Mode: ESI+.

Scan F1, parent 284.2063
m/z 70.0655 : 52 | 80.9481 : 121 | 86.0964 : 34 | 89.0598 : 803 (C4H9O2+ (loss of C8H21NO4)) | 133.0860 : 672 (C6H13O3+ (loss of C6H17NO3)) | 141.0657 : 34 | 177.1123 : 127 | 202.1075 : 38 | 220.8287 : 131 | 239.1492 : 1000 (C10H23O6+ (loss of C2H7N)).
What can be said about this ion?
Ion C12H30NO6+, likely [M+NH4]+ of C12H26O6; structure open. Likely class: Organooxygen compounds. Retention 62 s.
Candidates for C12H26O6 [M+NH4]+, with the chance of each: 0.54 3,6,9,12,15-Pentaoxaheptadecan-1-ol, CCOCCOCCOCCOCCOCCO | 0.46 other

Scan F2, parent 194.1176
m/z 58.0656 : 160 (C3H8N+ (loss of C8H8O2)) | 80.9479 : 16 | 89.0599 : 36 | 105.0701 : 49 (C8H9+ (loss of C3H7NO2)) | 107.0493 : 23 (C7H7O+ (loss of C4H9NO)) | 134.0961 : 27 (C9H12N+ (loss of C2H4O2)) | 135.0441 : 509 (C8H7O2+ (loss of C3H9N)) | 136.0476 : 15 | 170.9732 : 27 | 194.1179 : 1000 (precursor).
Identity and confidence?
Ion C11H16NO2+, likely [M]+ of C11H16NO2; structure open. Retention 60 s.
Candidates for C11H16NO2 [M]+, with the chance of each: 0.57 (4-carboxyphenyl)methyl-trimethylazanium, C[N+](C)(C)Cc1ccc(C(=O)O)cc1 | 0.06 (3-carboxyphenyl)methyl-trimethylazanium, C[N+](C)(C)Cc1cccc(C(=O)O)c1 | 0.37 other

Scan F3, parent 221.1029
m/z 57.0339 : 121 (C3H5O+ (loss of C7H8N4O)) | 58.0657 : 120 (C3H8N+ (loss of C7H5N3O2)) | 84.9599 : 170 | 85.0651 : 364 (C5H9O+ (loss of C5H4N4O)) | 90.9766 : 123 | 91.0541 : 605 (C7H7+ (loss of C3H6N4O2)) | 137.0461 : 1000 (C5H5N4O+ (loss of C5H8O)) | 161.0449 : 162 (C7H5N4O+ (loss of C3H8O)) | 179.9818 : 297 | 221.1037 : 702 (precursor).
What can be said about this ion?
Tentative composition C10H13N4O2+. Likely class: Imidazopyrimidines. Retention 61 s.
Candidates for C10H12N4O2 [M+H]+, with the chance of each: 0.06 9-(4-oxopentan-2-yl)-1H-purin-6-one, CC(=O)CC(C)n1cnc2c(=O)[nH]cnc21 | 0.04 2-(6-oxo-1H-purin-7-yl)pentanal, CCCC(C=O)n1cnc2nc[nH]c(=O)c21 | 0.04 7-(4-oxopentan-2-yl)-1H-purin-6-one, CC(=O)CC(C)n1cnc2nc[nH]c(=O)c21 | 0.86 other

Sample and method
Source given for the study: environmental samples
MS platform: Q Exactive
Preparation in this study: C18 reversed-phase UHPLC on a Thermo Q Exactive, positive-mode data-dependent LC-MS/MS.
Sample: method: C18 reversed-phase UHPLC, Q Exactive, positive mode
Study: EMP 500 Metabolomics
Repository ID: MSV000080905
